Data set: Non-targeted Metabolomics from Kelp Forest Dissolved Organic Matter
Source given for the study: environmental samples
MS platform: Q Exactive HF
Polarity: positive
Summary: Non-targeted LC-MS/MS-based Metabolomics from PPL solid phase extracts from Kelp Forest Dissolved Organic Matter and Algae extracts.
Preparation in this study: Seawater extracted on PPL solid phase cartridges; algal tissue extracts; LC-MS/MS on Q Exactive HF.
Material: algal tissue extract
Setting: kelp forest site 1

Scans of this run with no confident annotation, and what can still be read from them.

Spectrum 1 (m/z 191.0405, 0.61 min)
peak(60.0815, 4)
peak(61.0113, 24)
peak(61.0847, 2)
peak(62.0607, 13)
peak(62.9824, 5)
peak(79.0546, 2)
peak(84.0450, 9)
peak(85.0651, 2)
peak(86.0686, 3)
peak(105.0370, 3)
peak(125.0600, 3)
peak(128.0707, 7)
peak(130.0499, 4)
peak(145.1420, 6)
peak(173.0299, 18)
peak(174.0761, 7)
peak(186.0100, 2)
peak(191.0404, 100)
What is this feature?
Mass differences fit H2O to 173.0299. By mass alone: 130.0499 C5H8NO3+. No confident formula. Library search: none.

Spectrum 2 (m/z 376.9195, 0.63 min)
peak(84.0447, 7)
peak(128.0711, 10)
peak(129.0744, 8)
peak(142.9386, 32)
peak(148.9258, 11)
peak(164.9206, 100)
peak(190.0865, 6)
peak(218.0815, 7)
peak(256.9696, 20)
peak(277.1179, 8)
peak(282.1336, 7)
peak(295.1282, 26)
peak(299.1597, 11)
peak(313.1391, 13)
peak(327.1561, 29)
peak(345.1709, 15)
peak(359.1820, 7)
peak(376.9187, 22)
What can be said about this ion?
By mass alone: 128.0711 C6H10NO2+, 84.0447 C4H6NO+. No confident formula. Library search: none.

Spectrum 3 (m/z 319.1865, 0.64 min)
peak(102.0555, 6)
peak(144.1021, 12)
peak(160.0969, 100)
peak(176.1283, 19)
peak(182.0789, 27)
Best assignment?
Best ion formula, uncertain: C14H27N2O6+. Another ion of the same compound would help confirm this.

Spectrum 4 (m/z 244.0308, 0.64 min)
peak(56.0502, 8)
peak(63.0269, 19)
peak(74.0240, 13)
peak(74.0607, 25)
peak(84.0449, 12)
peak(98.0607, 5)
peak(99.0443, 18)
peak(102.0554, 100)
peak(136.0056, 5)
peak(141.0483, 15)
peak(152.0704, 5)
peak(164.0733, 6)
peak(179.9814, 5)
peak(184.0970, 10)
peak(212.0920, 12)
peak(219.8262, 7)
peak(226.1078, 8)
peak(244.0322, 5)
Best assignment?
Likely formula C6H13NO5S2 ([M+H]+, ion C6H14NO5S2+).

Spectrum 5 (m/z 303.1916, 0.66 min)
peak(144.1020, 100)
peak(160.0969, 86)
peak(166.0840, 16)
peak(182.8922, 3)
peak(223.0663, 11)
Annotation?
By mass alone: 160.0969 C7H14NO3+, 144.1020 C7H14NO2+. Tentative formulas, best first: C14H27N2O5+ (score 0.74, explains 66%). If right, neutral C14H26N2O5, [M+H]+. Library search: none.

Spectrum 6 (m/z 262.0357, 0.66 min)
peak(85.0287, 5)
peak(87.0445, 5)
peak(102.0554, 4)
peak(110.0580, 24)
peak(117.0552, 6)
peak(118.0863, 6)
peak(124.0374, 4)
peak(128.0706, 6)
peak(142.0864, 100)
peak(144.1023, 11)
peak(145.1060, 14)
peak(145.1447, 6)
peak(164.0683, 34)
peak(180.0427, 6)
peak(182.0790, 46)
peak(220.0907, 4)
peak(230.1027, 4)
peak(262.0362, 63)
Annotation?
Mass differences fit SO3 to 182.0790. Best ion formula, uncertain: C7H13NNaO6S+.

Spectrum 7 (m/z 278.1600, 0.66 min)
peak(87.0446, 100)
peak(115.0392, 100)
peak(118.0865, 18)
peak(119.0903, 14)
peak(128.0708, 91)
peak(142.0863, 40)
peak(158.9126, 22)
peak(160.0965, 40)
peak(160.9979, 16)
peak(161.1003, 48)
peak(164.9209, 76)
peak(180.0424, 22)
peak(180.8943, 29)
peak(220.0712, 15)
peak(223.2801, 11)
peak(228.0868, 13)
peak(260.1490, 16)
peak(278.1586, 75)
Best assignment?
By mass alone: 128.0708 C6H10NO2+, 115.0392 C5H7O3+, 87.0446 C4H7O2+. Tentative formulas, best first: C12H24NO6+ (score 0.82, explains 40%). If right, neutral C12H23NO6, [M+H]+. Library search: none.

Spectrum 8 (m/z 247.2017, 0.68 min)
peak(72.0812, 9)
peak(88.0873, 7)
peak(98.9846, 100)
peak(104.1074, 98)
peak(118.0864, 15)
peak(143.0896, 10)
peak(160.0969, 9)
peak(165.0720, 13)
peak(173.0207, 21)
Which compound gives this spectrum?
By mass alone: 160.0969 C7H14NO3+, 118.0864 C5H12NO2+, 104.1074 C5H14NO+. No confident formula. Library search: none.

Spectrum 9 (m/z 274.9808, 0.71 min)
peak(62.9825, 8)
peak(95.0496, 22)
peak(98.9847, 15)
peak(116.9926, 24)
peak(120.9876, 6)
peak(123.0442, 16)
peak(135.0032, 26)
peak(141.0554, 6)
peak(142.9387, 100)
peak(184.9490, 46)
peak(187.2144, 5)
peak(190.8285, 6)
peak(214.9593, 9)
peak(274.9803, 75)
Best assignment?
Mass differences fit C5H8O4 to 142.9387. Best ion formula, uncertain: C6H12O6PS2+.

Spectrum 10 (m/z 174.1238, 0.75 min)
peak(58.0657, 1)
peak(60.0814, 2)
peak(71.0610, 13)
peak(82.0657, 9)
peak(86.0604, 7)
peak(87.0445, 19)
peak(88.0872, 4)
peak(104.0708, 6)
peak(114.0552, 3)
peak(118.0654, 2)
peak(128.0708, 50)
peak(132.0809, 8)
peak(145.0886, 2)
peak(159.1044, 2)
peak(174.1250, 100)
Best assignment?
Likely formula C7H15N3O2 ([M+H]+, ion C7H16N3O2+). Class: Carboxylic acids and derivatives.

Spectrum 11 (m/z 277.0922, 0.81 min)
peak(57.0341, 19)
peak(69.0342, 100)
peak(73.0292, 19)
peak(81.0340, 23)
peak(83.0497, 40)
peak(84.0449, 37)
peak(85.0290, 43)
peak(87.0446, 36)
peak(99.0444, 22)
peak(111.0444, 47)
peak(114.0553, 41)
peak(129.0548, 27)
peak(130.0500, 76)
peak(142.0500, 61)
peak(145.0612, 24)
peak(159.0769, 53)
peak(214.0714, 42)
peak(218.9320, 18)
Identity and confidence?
By mass alone: 142.0500 C6H8NO3+, 130.0500 C5H8NO3+, 69.0342 C4H5O+. No confident formula. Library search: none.

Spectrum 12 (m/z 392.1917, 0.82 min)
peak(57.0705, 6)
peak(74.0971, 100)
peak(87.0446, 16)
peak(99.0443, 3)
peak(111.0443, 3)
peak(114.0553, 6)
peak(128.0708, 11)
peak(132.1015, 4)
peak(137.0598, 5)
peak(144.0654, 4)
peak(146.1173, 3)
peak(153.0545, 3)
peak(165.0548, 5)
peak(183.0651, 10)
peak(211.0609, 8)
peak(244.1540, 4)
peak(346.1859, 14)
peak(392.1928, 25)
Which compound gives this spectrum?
Likely formula C17H29NO9 ([M+H]+, ion C17H30NO9+).

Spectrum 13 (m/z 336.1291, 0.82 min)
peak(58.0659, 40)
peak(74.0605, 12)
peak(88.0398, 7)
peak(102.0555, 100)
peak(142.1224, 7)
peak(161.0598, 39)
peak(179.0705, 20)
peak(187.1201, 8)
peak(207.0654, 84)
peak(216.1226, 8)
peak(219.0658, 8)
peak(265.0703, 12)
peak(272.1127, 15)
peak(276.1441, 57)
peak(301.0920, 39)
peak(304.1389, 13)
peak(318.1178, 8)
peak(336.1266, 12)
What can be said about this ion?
Mass differences fit H2O + NH3 to 301.0920, CH2O2 + H2O to 272.1127. Best ion formula, uncertain: C13H22NO9+.

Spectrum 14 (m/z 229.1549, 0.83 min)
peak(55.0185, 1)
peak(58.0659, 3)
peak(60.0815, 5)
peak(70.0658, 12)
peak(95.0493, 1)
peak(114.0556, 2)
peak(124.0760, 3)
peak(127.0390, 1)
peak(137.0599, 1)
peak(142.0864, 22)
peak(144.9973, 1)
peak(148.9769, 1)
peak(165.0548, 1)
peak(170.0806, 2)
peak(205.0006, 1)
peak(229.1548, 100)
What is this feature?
[M]+ of C11H21N2O3; best candidate, uncertain: Tmap, CC(C(=O)N1CCCC1C(=O)[O-])[N+](C)(C)C. Class: Carboxylic acids and derivatives.
Structure candidates for C11H20N2O3 [M]+, most likely first: 0.69 Tmap, CC(C(=O)N1CCCC1C(=O)[O-])[N+](C)(C)C; 0.31 something else

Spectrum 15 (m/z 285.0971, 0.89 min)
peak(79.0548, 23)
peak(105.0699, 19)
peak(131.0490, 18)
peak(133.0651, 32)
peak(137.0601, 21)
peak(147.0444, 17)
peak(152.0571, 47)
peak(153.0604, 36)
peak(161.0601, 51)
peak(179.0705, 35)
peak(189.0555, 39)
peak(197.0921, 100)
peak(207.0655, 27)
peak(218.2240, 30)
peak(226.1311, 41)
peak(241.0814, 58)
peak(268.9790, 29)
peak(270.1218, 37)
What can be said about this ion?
Best ion formula, uncertain: C13H17O7+.
Structure candidates for C13H16O7 [M+H]+, most likely first: 0.07 Phellinusfuran a, COC1OC(C(O)CO)C(=Cc2ccc(CO)o2)C1=O; 0.04 COC(=O)CC(O)C(O)c1cc(OC)cc(C(=O)O)c1; 0.04 COC(=O)CC(O)C(O)c1ccc(C(=O)O)c(OC)c1; 0.04 COC(=O)CC(O)C(O)c1cccc(C(=O)O)c1OC; 0.04 COC(=O)CC(O)C(O)c1ccc(OC)c(C(=O)O)c1; 0.77 something else

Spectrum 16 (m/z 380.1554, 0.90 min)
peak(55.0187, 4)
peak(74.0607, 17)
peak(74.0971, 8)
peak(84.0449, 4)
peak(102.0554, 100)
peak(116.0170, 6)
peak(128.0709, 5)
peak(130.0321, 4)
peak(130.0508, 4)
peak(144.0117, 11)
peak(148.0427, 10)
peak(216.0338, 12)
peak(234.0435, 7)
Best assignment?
Best ion formula, uncertain: C15H26NO10+.

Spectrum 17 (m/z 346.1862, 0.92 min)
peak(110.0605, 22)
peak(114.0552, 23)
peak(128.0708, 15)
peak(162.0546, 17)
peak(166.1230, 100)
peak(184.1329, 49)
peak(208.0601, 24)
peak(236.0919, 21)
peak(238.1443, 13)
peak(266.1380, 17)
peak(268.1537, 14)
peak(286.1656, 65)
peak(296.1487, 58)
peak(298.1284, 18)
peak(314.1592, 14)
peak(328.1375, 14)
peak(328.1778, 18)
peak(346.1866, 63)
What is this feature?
Mass differences fit H2O to 328.1778, C2H4O2 to 286.1656, C6H10O5 to 184.1329, C6H12O6 to 166.1230. Likely formula C16H27NO7 ([M+H]+, ion C16H28NO7+).

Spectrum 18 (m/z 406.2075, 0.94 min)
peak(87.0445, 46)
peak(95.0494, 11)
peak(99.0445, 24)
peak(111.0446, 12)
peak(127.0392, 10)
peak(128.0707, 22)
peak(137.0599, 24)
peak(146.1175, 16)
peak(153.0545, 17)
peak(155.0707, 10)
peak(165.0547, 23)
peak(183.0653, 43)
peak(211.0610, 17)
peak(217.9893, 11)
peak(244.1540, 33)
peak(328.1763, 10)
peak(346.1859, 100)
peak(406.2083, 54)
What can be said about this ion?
Best ion formula, uncertain: C18H32NO9+.

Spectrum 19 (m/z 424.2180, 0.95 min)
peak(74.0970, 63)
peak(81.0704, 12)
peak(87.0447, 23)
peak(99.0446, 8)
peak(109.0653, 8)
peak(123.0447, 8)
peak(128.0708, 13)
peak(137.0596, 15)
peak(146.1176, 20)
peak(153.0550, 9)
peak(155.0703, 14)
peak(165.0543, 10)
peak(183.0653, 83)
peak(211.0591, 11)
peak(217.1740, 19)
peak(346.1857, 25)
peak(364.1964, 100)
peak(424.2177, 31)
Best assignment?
By mass alone: 146.1176 C7H16NO2+, 87.0447 C4H7O2+, 74.0970 C4H12N+. No confident formula. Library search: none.

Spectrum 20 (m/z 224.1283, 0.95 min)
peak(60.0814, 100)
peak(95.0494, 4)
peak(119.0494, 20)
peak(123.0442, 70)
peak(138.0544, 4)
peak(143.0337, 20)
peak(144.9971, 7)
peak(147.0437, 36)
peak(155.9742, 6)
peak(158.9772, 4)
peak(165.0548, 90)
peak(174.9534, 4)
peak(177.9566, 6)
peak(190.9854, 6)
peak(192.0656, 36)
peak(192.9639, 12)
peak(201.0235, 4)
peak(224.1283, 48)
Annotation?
Mass differences fit C3H9N to 165.0548. Best ion formula, uncertain: C12H18NO3+. Another ion of the same compound would help confirm this.

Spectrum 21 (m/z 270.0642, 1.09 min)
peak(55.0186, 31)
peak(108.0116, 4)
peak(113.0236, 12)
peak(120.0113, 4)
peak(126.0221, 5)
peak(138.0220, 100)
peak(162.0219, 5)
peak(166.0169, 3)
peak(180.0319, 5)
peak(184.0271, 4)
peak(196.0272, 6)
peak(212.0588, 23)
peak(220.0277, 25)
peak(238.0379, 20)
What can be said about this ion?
Mass differences fit CH4O to 238.0379, C5H8O4 to 138.0220. Likely formula C8H15NO7S ([M+H]+, ion C8H16NO7S+). Class: Carboxylic acids and derivatives.

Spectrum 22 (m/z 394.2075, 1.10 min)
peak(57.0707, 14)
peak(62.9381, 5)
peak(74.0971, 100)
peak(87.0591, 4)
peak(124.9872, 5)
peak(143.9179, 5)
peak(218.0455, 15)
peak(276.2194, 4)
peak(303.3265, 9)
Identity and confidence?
By mass alone: 74.0971 C4H12N+. Tentative formulas, best first: C17H32NO9+ (score 0.31, explains 39%). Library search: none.

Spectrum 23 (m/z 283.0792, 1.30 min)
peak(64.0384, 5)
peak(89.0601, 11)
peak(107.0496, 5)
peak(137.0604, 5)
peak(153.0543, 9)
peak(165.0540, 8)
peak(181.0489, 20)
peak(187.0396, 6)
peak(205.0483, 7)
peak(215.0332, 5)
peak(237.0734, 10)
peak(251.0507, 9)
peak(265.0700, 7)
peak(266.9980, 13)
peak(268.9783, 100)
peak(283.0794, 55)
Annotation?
Mass differences fit CH2O2 to 237.0734. Likely formula C11H16O7 ([M+Na]+, ion C11H16NaO7+). Some main peaks are unassigned, so the spectrum may be mixed.

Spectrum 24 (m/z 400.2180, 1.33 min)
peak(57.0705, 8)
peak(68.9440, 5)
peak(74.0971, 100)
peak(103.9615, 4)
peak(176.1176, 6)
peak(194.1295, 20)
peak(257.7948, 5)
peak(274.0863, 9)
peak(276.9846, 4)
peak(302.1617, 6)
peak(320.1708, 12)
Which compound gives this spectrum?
By mass alone: 74.0971 C4H12N+, 57.0705 C4H9+. Tentative formulas, best first: C16H34NO10+ (score 0.49, explains 50%). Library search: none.

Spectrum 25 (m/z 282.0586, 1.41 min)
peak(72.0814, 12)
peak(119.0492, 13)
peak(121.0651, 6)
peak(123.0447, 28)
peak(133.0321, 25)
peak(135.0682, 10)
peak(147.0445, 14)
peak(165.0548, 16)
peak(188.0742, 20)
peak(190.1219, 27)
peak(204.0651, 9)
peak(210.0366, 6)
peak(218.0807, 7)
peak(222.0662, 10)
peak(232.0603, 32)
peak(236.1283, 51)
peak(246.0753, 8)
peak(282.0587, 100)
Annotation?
Ion formula C10H13NNaO7+; adduct and structure open. Another ion of the same compound would help confirm this.
